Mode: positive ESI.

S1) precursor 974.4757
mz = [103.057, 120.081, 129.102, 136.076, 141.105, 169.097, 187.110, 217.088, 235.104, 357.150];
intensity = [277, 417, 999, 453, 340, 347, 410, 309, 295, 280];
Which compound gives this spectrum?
By mass alone: 136.076 C8H10NO+, 120.081 C8H10N+. Formula: undetermined. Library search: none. Elutes at 398 s.

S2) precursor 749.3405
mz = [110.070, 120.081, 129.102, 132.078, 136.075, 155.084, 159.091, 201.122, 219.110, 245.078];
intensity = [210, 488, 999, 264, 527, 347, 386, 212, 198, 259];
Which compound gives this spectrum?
By mass alone: 120.081 C8H10N+. Formula: undetermined. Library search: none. Elutes at 398 s.

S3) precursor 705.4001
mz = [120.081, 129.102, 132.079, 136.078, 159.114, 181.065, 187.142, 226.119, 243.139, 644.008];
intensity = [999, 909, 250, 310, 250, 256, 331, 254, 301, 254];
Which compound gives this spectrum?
By mass alone: 120.081 C8H10N+. Formula: undetermined. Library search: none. Elutes at 401 s.

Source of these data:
Organism or sample type: Homo sapiens
Acquired on: maXis
Method: aqueous extract, maXis
Material: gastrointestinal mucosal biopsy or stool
Project: Human dataset
